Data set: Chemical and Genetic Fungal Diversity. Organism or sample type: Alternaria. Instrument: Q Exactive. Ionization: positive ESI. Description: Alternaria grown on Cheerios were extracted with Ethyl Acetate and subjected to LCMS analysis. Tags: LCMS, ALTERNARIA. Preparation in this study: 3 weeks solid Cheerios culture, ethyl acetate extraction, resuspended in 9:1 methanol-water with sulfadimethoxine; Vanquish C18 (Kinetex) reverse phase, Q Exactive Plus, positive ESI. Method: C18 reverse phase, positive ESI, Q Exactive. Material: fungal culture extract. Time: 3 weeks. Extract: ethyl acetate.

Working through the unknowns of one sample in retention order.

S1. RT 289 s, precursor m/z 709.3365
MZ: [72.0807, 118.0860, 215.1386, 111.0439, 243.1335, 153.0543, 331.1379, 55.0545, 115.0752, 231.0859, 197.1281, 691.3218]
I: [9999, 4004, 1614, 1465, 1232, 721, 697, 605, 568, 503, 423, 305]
By mass alone: 153.0543 C8H9O3+, 118.0860 C5H12NO2+, 115.0752 C6H11O2+, 111.0439 C6H7O2+, 72.0807 C4H10N+, 55.0545 C4H7+. Tentative formulas, best first: C31H53N2O16+, score 0.23.

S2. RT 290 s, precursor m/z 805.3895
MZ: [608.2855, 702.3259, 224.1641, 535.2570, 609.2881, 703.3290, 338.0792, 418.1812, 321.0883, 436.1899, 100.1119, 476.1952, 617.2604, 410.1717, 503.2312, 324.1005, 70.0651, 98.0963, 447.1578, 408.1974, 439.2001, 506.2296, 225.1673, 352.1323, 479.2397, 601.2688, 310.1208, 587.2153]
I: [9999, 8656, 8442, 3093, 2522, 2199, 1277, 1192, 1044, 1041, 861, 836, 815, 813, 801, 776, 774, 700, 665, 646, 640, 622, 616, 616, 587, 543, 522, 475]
By mass alone: 100.1119 C6H14N+, 98.0963 C6H12N+, 70.0651 C4H8N+.

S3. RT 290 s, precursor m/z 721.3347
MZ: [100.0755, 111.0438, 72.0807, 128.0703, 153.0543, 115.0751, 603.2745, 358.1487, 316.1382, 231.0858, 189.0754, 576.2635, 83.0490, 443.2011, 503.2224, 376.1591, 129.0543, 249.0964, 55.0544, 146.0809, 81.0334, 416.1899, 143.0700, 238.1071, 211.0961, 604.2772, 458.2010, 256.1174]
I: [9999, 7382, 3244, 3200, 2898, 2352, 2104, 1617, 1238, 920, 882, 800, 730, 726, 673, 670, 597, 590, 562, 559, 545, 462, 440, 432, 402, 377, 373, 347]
By mass alone: 153.0543 C8H9O3+, 146.0809 C6H12NO3+, 129.0543 C6H9O3+, 128.0703 C6H10NO2+, 115.0751 C6H11O2+, 111.0438 C6H7O2+, 100.0755 C5H10NO+, 83.0490 C5H7O+, 81.0334 C5H5O+, 72.0807 C4H10N+, 55.0544 C4H7+.

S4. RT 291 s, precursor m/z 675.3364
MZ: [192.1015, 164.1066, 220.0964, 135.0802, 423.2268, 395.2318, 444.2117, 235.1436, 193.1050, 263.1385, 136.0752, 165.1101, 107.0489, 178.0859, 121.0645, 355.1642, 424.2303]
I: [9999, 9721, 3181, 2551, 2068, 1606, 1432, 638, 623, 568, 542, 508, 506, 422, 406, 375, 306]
Best ion formula, uncertain: C37H47N4O8+. Estimated probability 0.51.
Peak assignments: 444.2117 C23H30N3O6+; 423.2268 C25H31N2O4+; 395.2318 C24H31N2O3+; 263.1385 C14H19N2O3+; 235.1436 C13H19N2O2+; 220.0964 C12H14NO3+; 192.1015 C11H14NO2+; 178.0859 C10H12NO2+; 164.1066 C10H14NO+; 136.0752 C8H10NO+; 135.0802 C9H11O+; 121.0645 C8H9O+; 107.0489 C7H7O+

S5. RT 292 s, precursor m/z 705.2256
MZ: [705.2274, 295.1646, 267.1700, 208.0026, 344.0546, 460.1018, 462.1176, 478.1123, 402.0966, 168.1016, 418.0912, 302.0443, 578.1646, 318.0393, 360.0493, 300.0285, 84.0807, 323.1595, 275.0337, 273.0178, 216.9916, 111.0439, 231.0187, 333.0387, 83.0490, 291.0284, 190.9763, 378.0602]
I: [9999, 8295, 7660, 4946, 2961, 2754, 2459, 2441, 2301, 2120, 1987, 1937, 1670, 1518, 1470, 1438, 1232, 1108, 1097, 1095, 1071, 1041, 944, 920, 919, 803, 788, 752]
By mass alone: 111.0439 C6H7O2+, 84.0807 C5H10N+, 83.0490 C5H7O+.

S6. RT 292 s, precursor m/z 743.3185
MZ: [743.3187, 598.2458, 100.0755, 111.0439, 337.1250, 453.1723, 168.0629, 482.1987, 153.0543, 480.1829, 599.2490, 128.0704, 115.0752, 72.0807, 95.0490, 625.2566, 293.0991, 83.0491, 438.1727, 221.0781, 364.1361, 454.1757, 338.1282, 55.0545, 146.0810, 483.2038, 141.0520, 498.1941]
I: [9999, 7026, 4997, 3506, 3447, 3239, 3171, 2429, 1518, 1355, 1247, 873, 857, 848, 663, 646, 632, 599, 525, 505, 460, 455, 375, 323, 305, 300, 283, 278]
By mass alone: 153.0543 C8H9O3+, 128.0704 C6H10NO2+, 115.0752 C6H11O2+, 111.0439 C6H7O2+, 100.0755 C5H10NO+, 95.0490 C6H7O+, 83.0491 C5H7O+, 72.0807 C4H10N+.

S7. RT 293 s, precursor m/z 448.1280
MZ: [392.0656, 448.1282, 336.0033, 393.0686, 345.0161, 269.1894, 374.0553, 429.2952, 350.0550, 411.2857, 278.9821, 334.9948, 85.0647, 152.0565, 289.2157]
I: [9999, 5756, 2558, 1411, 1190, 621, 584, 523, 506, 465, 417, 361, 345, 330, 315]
Likely metal adduct ion. Estimated probability 0.50.

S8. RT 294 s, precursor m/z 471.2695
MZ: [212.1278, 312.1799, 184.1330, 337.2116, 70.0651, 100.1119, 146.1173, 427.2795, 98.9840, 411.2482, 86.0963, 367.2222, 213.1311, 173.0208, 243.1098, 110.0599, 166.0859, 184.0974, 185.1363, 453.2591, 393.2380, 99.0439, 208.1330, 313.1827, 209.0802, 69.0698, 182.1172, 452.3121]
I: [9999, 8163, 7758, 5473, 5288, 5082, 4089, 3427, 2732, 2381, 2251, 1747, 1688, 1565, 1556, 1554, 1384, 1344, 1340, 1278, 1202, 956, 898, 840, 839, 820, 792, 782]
Ion C23H39N2O8+, likely [M+H]+ of C23H38N2O8; structure open. Estimated probability 0.75.
Peak assignments: 453.2591 C23H37N2O7+ (loss of H2O); 427.2795 C22H39N2O6+ (loss of CO2); 411.2482 C21H35N2O6+ (loss of C2H4O2); 393.2380 C21H33N2O5+ (loss of C2H6O3); 367.2222 C19H31N2O5+ (loss of C4H8O3); 337.2116 C18H29N2O4+ (loss of C5H10O4); 312.1799 C16H26NO5+ (loss of C7H13NO3); 243.1098 C11H17NO5+•; 212.1278 C11H18NO3+; 209.0802 C11H13O4+; 208.1330 C12H18NO2+; 184.1330 C10H18NO2+; 184.0974 C9H14NO3+; 182.1172 C10H16NO2+; 166.0859 C9H12NO2+; 146.1173 C7H16NO2+; 110.0599 C6H8NO+; 100.1119 C6H14N+; 99.0439 C5H7O2+; 86.0963 C5H12N+; 70.0651 C4H8N+; 69.0698 C5H9+

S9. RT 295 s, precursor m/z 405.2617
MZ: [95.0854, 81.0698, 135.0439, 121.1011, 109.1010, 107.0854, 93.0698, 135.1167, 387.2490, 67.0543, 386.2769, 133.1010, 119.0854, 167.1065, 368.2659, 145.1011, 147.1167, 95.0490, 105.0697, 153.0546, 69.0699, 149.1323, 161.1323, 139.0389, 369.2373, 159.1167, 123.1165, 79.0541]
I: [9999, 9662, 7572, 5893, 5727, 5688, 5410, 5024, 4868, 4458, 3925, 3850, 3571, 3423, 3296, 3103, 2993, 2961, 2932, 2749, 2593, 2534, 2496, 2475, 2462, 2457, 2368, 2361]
The ion is C24H37O5+. A better scan would help confirm this. Estimated probability 0.96.
Peak assignments: 167.1065 C10H15O2+; 161.1323 C12H17+; 159.1167 C12H15+; 153.0546 C8H9O3+; 149.1323 C11H17+; 147.1167 C11H15+; 145.1011 C11H13+; 139.0389 C7H7O3+; 135.1167 C10H15+; 135.0439 C8H7O2+; 133.1010 C10H13+; 123.1165 C9H15+; 119.0854 C9H11+; 109.1010 C8H13+; 107.0854 C8H11+; 105.0697 C8H9+; 95.0854 C7H11+; 95.0490 C6H7O+; 93.0698 C7H9+; 81.0698 C6H9+; 79.0541 C6H7+; 69.0699 C5H9+; 67.0543 C5H7+

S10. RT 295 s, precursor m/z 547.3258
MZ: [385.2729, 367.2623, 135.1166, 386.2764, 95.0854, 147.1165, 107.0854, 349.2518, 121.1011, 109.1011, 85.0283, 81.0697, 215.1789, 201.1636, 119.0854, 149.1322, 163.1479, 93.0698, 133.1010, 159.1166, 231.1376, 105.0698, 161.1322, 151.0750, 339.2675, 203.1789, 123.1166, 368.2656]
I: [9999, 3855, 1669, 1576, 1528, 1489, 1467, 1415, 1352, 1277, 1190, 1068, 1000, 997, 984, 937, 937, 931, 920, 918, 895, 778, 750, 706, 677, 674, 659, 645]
Ion C31H47O8+, likely [M+H]+ of C31H46O8; structure open. Estimated probability 0.85.
Peak assignments: 385.2729 C25H37O3+ (loss of C6H10O5); 367.2623 C25H35O2+ (loss of C6H12O6); 349.2518 C25H33O+ (loss of C6H14O7); 339.2675 C24H35O+; 231.1376 C15H19O2+; 215.1789 C16H23+; 203.1789 C15H23+; 201.1636 C15H21+; 163.1479 C12H19+; 161.1322 C12H17+; 159.1166 C12H15+; 151.0750 C9H11O2+; 149.1322 C11H17+; 147.1165 C11H15+; 135.1166 C10H15+; 133.1010 C10H13+; 123.1166 C9H15+; 119.0854 C9H11+; 109.1011 C8H13+; 107.0854 C8H11+; 105.0698 C8H9+; 95.0854 C7H11+; 93.0698 C7H9+; 85.0283 C4H5O2+; 81.0697 C6H9+

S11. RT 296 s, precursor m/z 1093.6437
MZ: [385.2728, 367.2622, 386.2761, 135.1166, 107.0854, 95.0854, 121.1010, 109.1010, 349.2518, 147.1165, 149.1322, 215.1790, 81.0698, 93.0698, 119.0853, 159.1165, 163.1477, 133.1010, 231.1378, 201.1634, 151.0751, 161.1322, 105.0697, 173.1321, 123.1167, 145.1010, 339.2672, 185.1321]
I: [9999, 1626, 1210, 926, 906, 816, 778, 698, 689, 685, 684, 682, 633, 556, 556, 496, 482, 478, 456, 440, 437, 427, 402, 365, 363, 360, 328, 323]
By mass alone: 149.1322 C11H17+, 147.1165 C11H15+, 135.1166 C10H15+, 119.0853 C9H11+, 109.1010 C8H13+, 107.0854 C8H11+, 95.0854 C7H11+, 93.0698 C7H9+, 81.0698 C6H9+.

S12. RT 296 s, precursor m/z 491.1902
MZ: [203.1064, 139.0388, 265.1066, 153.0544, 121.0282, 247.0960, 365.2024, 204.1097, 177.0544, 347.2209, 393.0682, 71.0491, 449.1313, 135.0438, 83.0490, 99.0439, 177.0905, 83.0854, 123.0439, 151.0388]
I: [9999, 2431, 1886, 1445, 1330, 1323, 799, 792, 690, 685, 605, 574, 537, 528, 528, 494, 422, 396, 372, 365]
Tentative formulas, best first: C25H31O10+, score 0.77. Assuming C25H31O10+: peaks explained: 265.1066 C14H17O5+, 247.0960 C14H15O4+, 203.1064 C13H15O2+, 177.0905 C11H13O2+, 177.0544 C10H9O3+, 153.0544 C8H9O3+, 139.0388 C7H7O3+, 135.0438 C8H7O2+, 121.0282 C7H5O2+, 99.0439 C5H7O2+, 83.0490 C5H7O+, 71.0491 C4H7O+.

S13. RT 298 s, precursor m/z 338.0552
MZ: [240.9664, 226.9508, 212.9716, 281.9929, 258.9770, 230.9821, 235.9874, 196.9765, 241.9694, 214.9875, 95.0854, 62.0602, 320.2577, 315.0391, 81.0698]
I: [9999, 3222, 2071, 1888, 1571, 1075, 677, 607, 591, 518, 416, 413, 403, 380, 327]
Likely inorganic or metal-containing ion. Estimated probability 0.80.

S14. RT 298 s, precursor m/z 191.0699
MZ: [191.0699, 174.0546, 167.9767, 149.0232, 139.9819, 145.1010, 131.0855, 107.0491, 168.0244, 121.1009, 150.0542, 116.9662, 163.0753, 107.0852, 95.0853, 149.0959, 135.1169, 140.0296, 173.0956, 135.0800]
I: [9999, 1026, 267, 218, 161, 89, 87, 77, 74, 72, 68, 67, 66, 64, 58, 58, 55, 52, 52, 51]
Probably not a sample metabolite as such: calcium adduct ion, CaC5H15N2O3+. Estimated probability 0.57.

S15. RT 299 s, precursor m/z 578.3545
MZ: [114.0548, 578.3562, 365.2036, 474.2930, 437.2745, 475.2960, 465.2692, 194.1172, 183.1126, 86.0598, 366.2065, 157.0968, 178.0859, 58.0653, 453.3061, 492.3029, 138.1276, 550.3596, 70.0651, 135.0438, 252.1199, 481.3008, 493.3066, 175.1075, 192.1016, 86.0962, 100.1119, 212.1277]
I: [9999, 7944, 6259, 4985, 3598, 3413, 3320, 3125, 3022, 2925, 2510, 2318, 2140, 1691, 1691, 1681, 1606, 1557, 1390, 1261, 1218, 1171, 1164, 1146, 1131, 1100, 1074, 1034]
Ion C29H48N5O7+, likely [M+H]+ of C29H47N5O7; structure open. Estimated probability 0.79.
Peak assignments: 578.3562 precursor; 550.3596 C28H48N5O6+ (loss of CO); 481.3008 C24H41N4O6+ (loss of C5H7NO); 474.2930 C21H40N5O7+ (loss of C8H8); 465.2692 C23H37N4O6+ (loss of C6H11NO); 453.3061 C23H41N4O5+ (loss of C6H7NO2); 437.2745 C22H37N4O5+ (loss of C7H11NO2); 365.2036 C14H29N4O7+; 212.1277 C11H18NO3+; 194.1172 C11H16NO2+; 192.1016 C11H14NO2+; 183.1126 C9H15N2O2+; 178.0859 C10H12NO2+; 175.1075 C7H15N2O3+; 157.0968 C7H13N2O2+; 138.1276 C9H16N+; 135.0438 C8H7O2+; 114.0548 C5H8NO2+; 100.1119 C6H14N+; 86.0962 C5H12N+; 86.0598 C4H8NO+; 70.0651 C4H8N+; 58.0653 C3H8N+

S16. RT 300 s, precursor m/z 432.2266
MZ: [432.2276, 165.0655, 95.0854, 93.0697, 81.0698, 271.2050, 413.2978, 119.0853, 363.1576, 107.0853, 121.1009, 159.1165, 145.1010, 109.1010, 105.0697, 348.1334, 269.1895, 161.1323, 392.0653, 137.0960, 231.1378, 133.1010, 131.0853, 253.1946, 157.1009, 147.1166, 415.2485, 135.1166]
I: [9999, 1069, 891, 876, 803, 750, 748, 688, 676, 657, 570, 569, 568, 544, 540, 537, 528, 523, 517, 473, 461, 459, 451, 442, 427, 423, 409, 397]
[M+H]+ of C26H29N3O3; a weak lead is 6-epi-stephacidin A, CC1(C)C=Cc2c(ccc3c4c([nH]c23)C(C)(C)C2CC35CCCN3C(=O)C2(C4)NC5=O)O1 or something close to it. A better scan would help confirm this. Estimated probability 0.57.
Candidates for C26H29N3O3 [M+H]+, with the chance of each: 0.15 6-epi-stephacidin A, CC1(C)C=Cc2c(ccc3c4c([nH]c23)C(C)(C)C2CC35CCCN3C(=O)C2(C4)NC5=O)O1; 0.85 not listed
Peak assignments: 432.2276 precursor; 363.1576 C21H21N3O3+•; 348.1334 C20H18N3O3+ (loss of C6H12); 269.1895 C19H25O+ (loss of C7H5N3O2); 253.1946 C19H25+ (loss of C7H5N3O3); 231.1378 C15H19O2+; 165.0655 C8H9N2O2+; 161.1323 C12H17+; 159.1165 C12H15+; 157.1009 C12H13+; 147.1166 C11H15+; 145.1010 C11H13+; 137.0960 C9H13O+; 135.1166 C10H15+; 133.1010 C10H13+; 131.0853 C10H11+; 119.0853 C9H11+; 109.1010 C8H13+; 107.0853 C8H11+; 105.0697 C8H9+; 95.0854 C7H11+; 93.0697 C7H9+; 81.0698 C6H9+

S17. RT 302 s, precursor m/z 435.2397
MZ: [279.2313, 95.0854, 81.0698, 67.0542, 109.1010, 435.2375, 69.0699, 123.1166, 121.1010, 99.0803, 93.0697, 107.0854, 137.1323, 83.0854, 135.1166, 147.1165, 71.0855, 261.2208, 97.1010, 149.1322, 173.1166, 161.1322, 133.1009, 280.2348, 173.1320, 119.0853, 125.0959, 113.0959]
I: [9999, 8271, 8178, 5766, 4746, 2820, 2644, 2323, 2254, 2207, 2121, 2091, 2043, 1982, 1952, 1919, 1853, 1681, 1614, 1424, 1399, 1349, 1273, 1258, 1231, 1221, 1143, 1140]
By mass alone: 173.1320 C13H17+, 173.1166 C9H17O3+, 161.1322 C12H17+, 149.1322 C11H17+, 147.1165 C11H15+, 137.1323 C10H17+, 135.1166 C10H15+, 133.1009 C10H13+, 125.0959 C8H13O+, 123.1166 C9H15+, 119.0853 C9H11+, 113.0959 C7H13O+, 109.1010 C8H13+, 107.0854 C8H11+, 99.0803 C6H11O+, 97.1010 C7H13+, 95.0854 C7H11+, 93.0697 C7H9+, 83.0854 C6H11+, 81.0698 C6H9+, 71.0855 C5H11+, 69.0699 C5H9+, 67.0542 C5H7+. Tentative formulas, best first: C24H36ClN2O3+, score 0.25.

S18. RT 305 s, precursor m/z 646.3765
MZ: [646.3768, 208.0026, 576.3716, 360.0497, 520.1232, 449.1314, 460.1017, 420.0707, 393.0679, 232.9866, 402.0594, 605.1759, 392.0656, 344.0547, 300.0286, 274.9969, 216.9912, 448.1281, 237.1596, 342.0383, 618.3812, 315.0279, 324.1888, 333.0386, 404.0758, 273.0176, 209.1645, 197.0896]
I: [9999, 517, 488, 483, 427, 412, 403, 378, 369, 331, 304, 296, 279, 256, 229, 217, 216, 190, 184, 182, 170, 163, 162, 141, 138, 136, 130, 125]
Best ion formula, uncertain: C31H53N5NaO8+. A better scan would help confirm this.

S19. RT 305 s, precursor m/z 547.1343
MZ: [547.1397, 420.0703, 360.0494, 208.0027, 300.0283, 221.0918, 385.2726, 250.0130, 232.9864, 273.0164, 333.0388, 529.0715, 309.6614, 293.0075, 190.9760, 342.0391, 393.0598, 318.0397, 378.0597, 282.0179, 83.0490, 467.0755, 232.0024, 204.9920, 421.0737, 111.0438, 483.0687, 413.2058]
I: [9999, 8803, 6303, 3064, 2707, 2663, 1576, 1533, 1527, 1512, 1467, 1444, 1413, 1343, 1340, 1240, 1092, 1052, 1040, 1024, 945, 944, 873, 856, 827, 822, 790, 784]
By mass alone: 111.0438 C6H7O2+, 83.0490 C5H7O+.
